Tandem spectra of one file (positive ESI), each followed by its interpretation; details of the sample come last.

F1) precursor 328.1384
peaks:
  - [103.0535, 17, "C8H7+"]
  - [107.0473, 7]
  - [107.0802, 7]
  - [110.0714, 21]
  - [120.0801, 100, "C8H10N+"]
  - [130.0648, 9, "C9H8N+"]
  - [131.0496, 8, "C9H7O+"]
  - [132.0785, 9]
  - [166.0890, 13]
  - [183.0838, 8]
  - [231.1099, 10]
  - [246.1086, 8]
  - [248.1024, 7]
  - [264.1197, 8]
Result: Likely formula C15H21NO7 ([M+H]+, ion C15H22NO7+). This scan alone may not settle the call. Retention 41 s.

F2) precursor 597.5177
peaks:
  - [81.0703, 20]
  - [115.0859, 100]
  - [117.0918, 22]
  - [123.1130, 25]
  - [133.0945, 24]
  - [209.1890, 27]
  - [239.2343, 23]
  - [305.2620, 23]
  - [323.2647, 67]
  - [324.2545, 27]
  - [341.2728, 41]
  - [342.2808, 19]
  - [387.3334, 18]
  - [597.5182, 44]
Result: Low-mass fragments fit 117.0918 C6H13O2+, 115.0859 C5H11N2O+, 81.0703 C6H9+. Retention 484 s.

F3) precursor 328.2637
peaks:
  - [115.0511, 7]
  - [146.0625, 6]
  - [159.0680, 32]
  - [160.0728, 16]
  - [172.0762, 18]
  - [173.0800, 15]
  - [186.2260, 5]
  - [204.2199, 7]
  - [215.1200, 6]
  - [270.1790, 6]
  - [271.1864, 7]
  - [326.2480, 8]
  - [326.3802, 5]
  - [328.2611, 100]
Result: The ion is C22H34NO+. Retention 476 s.

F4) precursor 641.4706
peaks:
  - [242.2876, 13]
  - [279.1689, 13, "C18H24NaO+"]
  - [338.2117, 11]
  - [339.2068, 22]
  - [341.1935, 13]
  - [343.2225, 100, "C20H32NaO3+"]
  - [344.2227, 27]
  - [351.3035, 19]
  - [352.2953, 11]
  - [359.2055, 16]
  - [480.0157, 13]
  - [505.0060, 12]
  - [546.2725, 11]
  - [595.4828, 12]
Result: Ion formula probably C38H66NaO6+. Retention 431 s.

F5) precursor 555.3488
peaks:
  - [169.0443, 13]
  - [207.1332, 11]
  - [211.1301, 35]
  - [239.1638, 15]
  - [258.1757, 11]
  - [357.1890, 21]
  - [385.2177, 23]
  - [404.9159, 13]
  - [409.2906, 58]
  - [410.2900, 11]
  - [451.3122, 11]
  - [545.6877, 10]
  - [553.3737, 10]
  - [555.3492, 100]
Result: Ion formula probably C28H52NaO9+. This scan alone may not settle the call. Retention 485 s.

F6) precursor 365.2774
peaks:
  - [81.0704, 13, "C6H9+"]
  - [97.0654, 12, "C6H9O+"]
  - [121.1010, 12, "C9H13+"]
  - [131.0044, 12]
  - [162.0434, 12]
  - [179.9774, 16]
  - [202.1119, 12]
  - [218.9801, 12]
  - [240.2316, 100, "C15H30NO+"]
  - [241.2325, 19]
  - [246.1936, 13]
  - [262.2127, 49, "C15H29NNaO+"]
  - [284.2213, 12, "C16H30NO3+ loss of C3H8NNa"]
  - [307.2728, 63]
Result: [M+Na]+ of C19H38N2O3; a weak lead is Lauramidopropyl betaine, CCCCCCCCCCCC(=O)NCCC[N+](C)(C)CC(=O)[O-] or something close to it. Retention 327 s.
Chance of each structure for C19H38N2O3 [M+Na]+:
  Lauramidopropyl betaine, CCCCCCCCCCCC(=O)NCCC[N+](C)(C)CC(=O)[O-] (0.61)
  N-[3-(4-oxidomorpholin-4-ium-4-yl)propyl]dodecanamide, CCCCCCCCCCCC(=O)NCCC[N+]1([O-])CCOCC1 (0.04)
  something else (0.35)

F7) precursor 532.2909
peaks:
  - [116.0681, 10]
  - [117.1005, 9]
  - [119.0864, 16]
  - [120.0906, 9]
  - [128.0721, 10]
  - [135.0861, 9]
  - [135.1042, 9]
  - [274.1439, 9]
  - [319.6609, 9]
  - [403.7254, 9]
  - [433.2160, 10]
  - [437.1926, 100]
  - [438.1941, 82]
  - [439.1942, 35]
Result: Low-mass fragments fit 119.0864 C9H11+, 117.1005 C5H13N2O+. Retention 369 s.

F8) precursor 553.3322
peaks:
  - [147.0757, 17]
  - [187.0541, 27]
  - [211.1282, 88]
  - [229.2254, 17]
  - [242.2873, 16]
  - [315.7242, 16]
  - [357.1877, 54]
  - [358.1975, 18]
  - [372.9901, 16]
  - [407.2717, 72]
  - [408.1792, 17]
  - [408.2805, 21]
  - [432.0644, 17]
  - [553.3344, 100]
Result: Ion formula probably C28H50NaO9+. This scan alone may not settle the call. Retention 467 s.

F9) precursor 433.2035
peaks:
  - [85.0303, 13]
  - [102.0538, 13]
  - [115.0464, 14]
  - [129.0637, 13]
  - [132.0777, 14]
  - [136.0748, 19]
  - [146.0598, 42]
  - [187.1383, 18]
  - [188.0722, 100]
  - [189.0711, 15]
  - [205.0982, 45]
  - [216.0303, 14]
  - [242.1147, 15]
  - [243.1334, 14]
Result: Low-mass fragments fit 102.0538 C4H8NO2+. Retention 131 s.

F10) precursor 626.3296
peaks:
  - [130.0661, 11]
  - [183.1492, 64, "C10H19N2O+"]
  - [188.0436, 13]
  - [206.0557, 24, "C9H8N3O3+"]
  - [211.1445, 49, "C11H19N2O2+"]
  - [229.1542, 19, "C11H21N2O3+"]
  - [273.1346, 100]
  - [274.1398, 25]
  - [301.1280, 65]
  - [302.1298, 11]
  - [326.2056, 22]
  - [327.2080, 14]
  - [398.1833, 38, "C20H24N5O4+"]
  - [479.3196, 16]
Result: Likely formula C31H43N7O7 ([M+H]+, ion C31H44N7O7+). Retention 292 s.

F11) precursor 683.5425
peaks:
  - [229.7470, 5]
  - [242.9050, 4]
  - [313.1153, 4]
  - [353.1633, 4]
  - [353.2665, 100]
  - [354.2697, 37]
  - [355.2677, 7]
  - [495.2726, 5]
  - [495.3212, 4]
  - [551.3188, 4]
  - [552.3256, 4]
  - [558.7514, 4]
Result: Ion formula probably C38H76NaO8+. This scan alone may not settle the call. Retention 503 s.

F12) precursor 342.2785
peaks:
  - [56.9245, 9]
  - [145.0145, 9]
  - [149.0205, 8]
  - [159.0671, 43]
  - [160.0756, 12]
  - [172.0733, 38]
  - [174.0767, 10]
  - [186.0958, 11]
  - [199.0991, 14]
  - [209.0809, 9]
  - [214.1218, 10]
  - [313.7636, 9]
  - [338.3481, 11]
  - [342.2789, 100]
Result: Ion formula probably C23H36NO+. Retention 495 s.

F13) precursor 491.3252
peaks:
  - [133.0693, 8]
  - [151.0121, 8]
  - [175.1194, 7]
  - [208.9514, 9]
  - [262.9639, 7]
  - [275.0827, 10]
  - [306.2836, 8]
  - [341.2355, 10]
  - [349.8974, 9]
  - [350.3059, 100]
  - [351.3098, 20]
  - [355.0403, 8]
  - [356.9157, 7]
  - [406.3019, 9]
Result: Neutral losses: C2H8NO4P to 350.3059. Retention 363 s.

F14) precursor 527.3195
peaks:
  - [98.9755, 4]
  - [169.0454, 10, "C6H10NaO4+"]
  - [187.0572, 6, "C6H12NaO5+"]
  - [211.1304, 52]
  - [212.1324, 6]
  - [229.1394, 4, "C10H22NaO4+"]
  - [263.1132, 3, "C11H19O7+"]
  - [305.1217, 3]
  - [357.1887, 42]
  - [358.1909, 7]
  - [359.1865, 5]
  - [381.2609, 57, "C20H38NaO5+"]
  - [382.2656, 14]
  - [527.3190, 100, "C26H48NaO9+ (precursor)"]
Result: Likely Rha-C10-C10, CCCCCCCC(CC(=O)O)OC(=O)CC(CCCCCCC)OC1OC(C)C(O)C(O)C1O or a close isomer (C26H48O9, [M+Na]+). Retention 442 s.
Chance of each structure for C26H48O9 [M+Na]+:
  Rha-C10-C10, CCCCCCCC(CC(=O)O)OC(=O)CC(CCCCCCC)OC1OC(C)C(O)C(O)C1O (0.79)
  something else (0.21)

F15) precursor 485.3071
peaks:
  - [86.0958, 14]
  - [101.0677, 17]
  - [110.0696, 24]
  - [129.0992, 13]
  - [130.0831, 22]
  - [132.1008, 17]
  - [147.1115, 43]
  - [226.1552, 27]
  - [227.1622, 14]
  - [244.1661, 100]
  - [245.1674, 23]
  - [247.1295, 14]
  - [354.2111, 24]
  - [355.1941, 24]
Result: Low-mass fragments fit 147.1115 C6H15N2O2+, 86.0958 C5H12N+. Retention 33 s.

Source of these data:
Study organism: Homo sapiens
Mass spectrometer: maXis
Preparation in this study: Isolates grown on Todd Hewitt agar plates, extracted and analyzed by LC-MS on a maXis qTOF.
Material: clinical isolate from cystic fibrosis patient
Medium: Todd Hewitt agar
Study: CF Strains Todd Hewitt Agar
